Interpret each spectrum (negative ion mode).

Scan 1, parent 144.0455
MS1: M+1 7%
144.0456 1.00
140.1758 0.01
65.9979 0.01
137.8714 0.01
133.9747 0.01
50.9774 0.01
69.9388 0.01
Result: Ion C9H6NO-, likely [M-H]- of C9H7NO; structure open. Eluted at 8.0 min.

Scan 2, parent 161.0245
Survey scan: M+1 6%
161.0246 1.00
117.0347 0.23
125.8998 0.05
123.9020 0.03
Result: [M-H]- of C9H6O3; best candidate, uncertain: 4-Hydroxycoumarin, O=c1cc(O)c2ccccc2o1. Likely class: Coumarins and derivatives. Estimated probability 0.53. Eluted at 8.1 min.
Chance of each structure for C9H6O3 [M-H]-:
4-Hydroxycoumarin, O=c1cc(O)c2ccccc2o1 0.53
other 0.47
Peak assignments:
161.0246 C9H5O3- precursor
117.0347 C8H5O- (CO2 lost)

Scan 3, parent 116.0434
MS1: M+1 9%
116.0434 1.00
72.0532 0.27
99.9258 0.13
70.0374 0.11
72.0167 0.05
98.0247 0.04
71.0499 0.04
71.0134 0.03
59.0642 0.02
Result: Composition C5H7O3-; not identified further. What was isolated is the M+1 isotope of that ion. Eluted at 8.2 min.

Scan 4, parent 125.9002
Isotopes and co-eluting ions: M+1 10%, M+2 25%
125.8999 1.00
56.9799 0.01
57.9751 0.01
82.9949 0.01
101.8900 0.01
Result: Likely inorganic or metal-containing ion. Estimated probability 0.65. Eluted at 8.3 min.

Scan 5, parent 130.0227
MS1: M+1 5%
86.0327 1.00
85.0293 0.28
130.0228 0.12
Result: Composition C5H5O4-; not identified further. What was isolated is the M+1 isotope of that ion. Eluted at 8.3 min.

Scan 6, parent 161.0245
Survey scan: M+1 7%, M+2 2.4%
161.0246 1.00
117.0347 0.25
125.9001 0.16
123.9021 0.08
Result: [M-H]- of C9H6O3; best candidate, uncertain: 4-Hydroxycoumarin, O=c1cc(O)c2ccccc2o1. Likely class: Coumarins and derivatives. Estimated probability 0.53. Eluted at 8.3 min.
Chance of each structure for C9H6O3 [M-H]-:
4-Hydroxycoumarin, O=c1cc(O)c2ccccc2o1 0.53
other 0.47
Peak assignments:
161.0246 C9H5O3- precursor
117.0347 C8H5O- (CO2 lost)

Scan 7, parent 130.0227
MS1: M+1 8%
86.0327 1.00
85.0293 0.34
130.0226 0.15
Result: Composition C5H5O4-; not identified further. What was isolated is the M+1 isotope of that ion. Eluted at 8.4 min.

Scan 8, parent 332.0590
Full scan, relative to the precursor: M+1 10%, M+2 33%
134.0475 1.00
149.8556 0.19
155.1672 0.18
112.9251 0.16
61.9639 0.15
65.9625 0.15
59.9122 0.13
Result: [M+Cl]- of C11H15N5O3S; best candidate, uncertain: 5'-methylthioadenosine, CSCC1OC(n2cnc3c(N)ncnc32)C(O)C1O. Estimated probability 0.64. Eluted at 8.5 min.
Chance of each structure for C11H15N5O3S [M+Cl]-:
5'-methylthioadenosine, CSCC1OC(n2cnc3c(N)ncnc32)C(O)C1O 0.64
other 0.36
Peak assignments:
134.0475 C5H4N5- (C6H11ClO3S lost)

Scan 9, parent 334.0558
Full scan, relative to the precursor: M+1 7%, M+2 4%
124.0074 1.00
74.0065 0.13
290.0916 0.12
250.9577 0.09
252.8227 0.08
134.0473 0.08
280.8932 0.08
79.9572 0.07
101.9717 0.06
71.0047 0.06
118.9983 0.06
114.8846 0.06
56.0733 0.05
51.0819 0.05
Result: [M+Cl]- of C11H15N5O3S, probably 5'-methylthioadenosine, CSCC1OC(n2cnc3c(N)ncnc32)C(O)C1O. What was isolated is the M+2 isotope of that ion. Estimated probability 0.80. Eluted at 8.5 min.

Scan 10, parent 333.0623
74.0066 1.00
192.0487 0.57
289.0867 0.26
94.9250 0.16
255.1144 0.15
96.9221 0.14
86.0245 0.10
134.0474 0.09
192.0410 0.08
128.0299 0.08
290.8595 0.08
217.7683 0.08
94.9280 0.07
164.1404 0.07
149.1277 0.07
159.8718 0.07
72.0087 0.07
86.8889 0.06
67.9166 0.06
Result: [M+Cl]- of C11H15N5O3S; best candidate, uncertain: 5'-methylthioadenosine, CSCC1OC(n2cnc3c(N)ncnc32)C(O)C1O. What was isolated is the M+1 isotope of that ion. Estimated probability 0.59. Eluted at 8.6 min.

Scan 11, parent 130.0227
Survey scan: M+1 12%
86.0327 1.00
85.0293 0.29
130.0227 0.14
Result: Composition C5H5O4-; not identified further. What was isolated is the M+1 isotope of that ion. Eluted at 8.6 min.

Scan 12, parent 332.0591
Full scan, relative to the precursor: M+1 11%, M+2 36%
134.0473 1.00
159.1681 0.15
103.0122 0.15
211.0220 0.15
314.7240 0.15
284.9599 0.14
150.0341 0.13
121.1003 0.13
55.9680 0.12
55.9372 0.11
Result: [M+Cl]- of C11H15N5O3S; best candidate, uncertain: 5'-methylthioadenosine, CSCC1OC(n2cnc3c(N)ncnc32)C(O)C1O. Estimated probability 0.64. Eluted at 8.6 min.
Chance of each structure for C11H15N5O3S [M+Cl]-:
5'-methylthioadenosine, CSCC1OC(n2cnc3c(N)ncnc32)C(O)C1O 0.64
other 0.36
Peak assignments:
134.0473 C5H4N5- (C6H11ClO3S lost)

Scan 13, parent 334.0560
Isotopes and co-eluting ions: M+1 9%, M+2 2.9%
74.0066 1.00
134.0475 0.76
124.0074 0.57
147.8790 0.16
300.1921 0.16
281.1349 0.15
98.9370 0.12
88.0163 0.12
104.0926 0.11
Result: [M+Cl]- of C11H15N5O3S; best candidate, uncertain: 5'-methylthioadenosine, CSCC1OC(n2cnc3c(N)ncnc32)C(O)C1O. What was isolated is the M+2 isotope of that ion. Estimated probability 0.59. Eluted at 8.7 min.

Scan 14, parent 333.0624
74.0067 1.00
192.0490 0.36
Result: [M+Cl]- of C11H15N5O3S; best candidate, uncertain: 5'-methylthioadenosine, CSCC1OC(n2cnc3c(N)ncnc32)C(O)C1O. What was isolated is the M+1 isotope of that ion. Estimated probability 0.59. Eluted at 8.7 min.

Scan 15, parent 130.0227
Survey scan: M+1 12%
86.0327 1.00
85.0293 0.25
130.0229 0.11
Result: Composition C5H5O4-; not identified further. What was isolated is the M+1 isotope of that ion. Eluted at 8.7 min.

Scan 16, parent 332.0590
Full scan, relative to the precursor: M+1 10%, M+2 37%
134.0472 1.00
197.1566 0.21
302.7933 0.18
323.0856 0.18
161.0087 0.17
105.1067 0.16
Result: [M+Cl]- of C11H15N5O3S; best candidate, uncertain: 5'-methylthioadenosine, CSCC1OC(n2cnc3c(N)ncnc32)C(O)C1O. Estimated probability 0.64. Eluted at 8.9 min.
Chance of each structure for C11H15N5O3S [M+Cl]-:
5'-methylthioadenosine, CSCC1OC(n2cnc3c(N)ncnc32)C(O)C1O 0.64
other 0.36
Peak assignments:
134.0472 C5H4N5- (C6H11ClO3S lost)

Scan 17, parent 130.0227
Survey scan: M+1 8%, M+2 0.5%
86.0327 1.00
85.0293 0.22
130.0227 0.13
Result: Composition C5H5O4-; not identified further. What was isolated is the M+1 isotope of that ion. Eluted at 8.9 min.

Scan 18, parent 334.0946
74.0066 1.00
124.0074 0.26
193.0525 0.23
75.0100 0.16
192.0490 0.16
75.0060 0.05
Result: Likely Penicillin G, CC1(C)SC2C(NC(=O)Cc3ccccc3)C(=O)N2C1C(=O)O or a close isomer (C16H18N2O4S, [M-H]-). What was isolated is the M+1 isotope of that ion. Estimated probability 0.77. The spectrum may be mixed. Eluted at 8.9 min.

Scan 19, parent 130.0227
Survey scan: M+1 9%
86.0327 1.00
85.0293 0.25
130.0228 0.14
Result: Composition C5H5O4-; not identified further. What was isolated is the M+1 isotope of that ion. Eluted at 9.0 min.

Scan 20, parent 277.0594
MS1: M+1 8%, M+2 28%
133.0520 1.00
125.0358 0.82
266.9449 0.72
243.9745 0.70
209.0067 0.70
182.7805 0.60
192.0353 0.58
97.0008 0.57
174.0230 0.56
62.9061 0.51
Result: Tentative composition C10H14ClN2O5-. This scan alone may not settle the call. Some main peaks are unassigned, so the spectrum may be mixed. Eluted at 9.0 min.

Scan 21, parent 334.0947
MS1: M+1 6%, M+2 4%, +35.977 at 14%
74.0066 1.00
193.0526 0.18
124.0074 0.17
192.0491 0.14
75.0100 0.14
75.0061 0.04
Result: Likely Penicillin G, CC1(C)SC2C(NC(=O)Cc3ccccc3)C(=O)N2C1C(=O)O or a close isomer (C16H18N2O4S, [M-H]-). Likely class: Peptidomimetics. What was isolated is the M+1 isotope of that ion. Estimated probability 0.84. Eluted at 9.0 min.

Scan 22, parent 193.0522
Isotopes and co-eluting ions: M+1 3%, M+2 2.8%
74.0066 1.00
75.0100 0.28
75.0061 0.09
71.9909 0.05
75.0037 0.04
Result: Ion C10H10NOS-, likely [M-H]- of C10H11NOS; structure open. Likely class: Benzene and substituted derivatives. What was isolated is the M+1 isotope of that ion. Estimated probability 0.89. Eluted at 9.1 min.

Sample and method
Source: Mus musculus
Mass spectrometer: Thermo Exactive Plus Orbitrap
This injection: material: bone marrow-derived macrophages; genotype: wild type; time: 9 h; method: HILIC, negative mode; treatment: cystine starvation plus LPS; chromatography: HILIC; XBridge BEH Amide (150 x 2.1mm, 2.5um)
Project: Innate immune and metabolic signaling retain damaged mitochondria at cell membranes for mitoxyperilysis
